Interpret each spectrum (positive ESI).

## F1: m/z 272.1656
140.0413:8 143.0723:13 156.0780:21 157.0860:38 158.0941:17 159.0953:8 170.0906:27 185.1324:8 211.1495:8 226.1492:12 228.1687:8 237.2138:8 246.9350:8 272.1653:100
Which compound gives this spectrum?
Tentative composition C17H22NO2+. This scan alone may not settle the call. Some main peaks are unassigned, so the spectrum may be mixed. RT 4.6 min.

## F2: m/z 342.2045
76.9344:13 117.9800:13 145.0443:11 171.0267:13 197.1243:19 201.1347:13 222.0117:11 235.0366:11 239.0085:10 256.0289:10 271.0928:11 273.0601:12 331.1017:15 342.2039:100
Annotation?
The ion is C19H29NNaO3+. Another ion of the same compound would help confirm this. RT 4.6 min.

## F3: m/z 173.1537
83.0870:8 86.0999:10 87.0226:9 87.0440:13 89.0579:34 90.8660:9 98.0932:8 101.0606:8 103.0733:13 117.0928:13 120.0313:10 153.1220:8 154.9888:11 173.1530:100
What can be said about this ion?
C10H21O2+; most likely C10H20O2 as [M+H]+. No structure assigned. RT 4.3 min.

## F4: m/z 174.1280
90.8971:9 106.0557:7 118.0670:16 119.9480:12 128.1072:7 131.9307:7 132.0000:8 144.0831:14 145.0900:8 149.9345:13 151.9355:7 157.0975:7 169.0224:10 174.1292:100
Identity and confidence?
The ion is C12H16N+. This scan alone may not settle the call. RT 3.8 min.

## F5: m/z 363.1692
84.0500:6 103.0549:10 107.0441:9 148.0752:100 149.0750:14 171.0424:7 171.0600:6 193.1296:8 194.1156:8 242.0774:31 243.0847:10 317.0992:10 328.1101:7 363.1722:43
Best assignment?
C22H23N2O3+; most likely C22H22N2O3 as [M+H]+. No structure assigned. This scan alone may not settle the call. RT 3.5 min.
Annotated peaks: 103.0549: C8H7+ | 107.0441: C2H7N2O3+ | 148.0752: C9H10NO+ | 171.0424: C11H7O2+ | 194.1156: C11H16NO2+

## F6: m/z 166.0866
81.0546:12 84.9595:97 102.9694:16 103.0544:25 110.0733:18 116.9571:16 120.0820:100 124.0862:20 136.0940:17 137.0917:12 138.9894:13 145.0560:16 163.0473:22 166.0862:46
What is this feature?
C9H12NO2+; most likely C9H11NO2 as [M+H]+. No structure assigned. Some main peaks are unassigned, so the spectrum may be mixed. RT 3.7 min.

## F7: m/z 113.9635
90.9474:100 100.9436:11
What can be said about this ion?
Reads as iron adduct ion (FeC2H4NO+). This scan alone may not settle the call. RT 3.6 min.

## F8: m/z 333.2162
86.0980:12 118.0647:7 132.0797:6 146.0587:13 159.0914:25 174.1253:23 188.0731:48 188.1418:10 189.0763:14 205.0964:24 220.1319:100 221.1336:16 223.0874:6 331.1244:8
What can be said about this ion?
C19H29N2O3+; most likely C19H28N2O3 as [M+H]+. No structure assigned. This scan alone may not settle the call. RT 3.8 min.
Annotated peaks: 86.0980: C5H12N+ | 118.0647: C8H8N+ | 132.0797: C9H10N+ | 146.0587: C9H8NO+ | 159.0914: C10H11N2+ | 188.1418: C13H18N+ | 205.0964: C11H13N2O2+ | 220.1319: C13H18NO2+

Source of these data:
Source given for the study: Escherichia coli
Acquired on: maXis 4G
Study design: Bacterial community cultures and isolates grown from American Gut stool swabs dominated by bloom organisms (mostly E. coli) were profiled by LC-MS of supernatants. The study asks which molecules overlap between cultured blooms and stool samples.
Extract: solid-phase extraction, methanol eluate
Medium: tryptic soy broth
Material: culture supernatant
Study: AMG Bloom Attack
Tags: bacteria, cultures, bloom
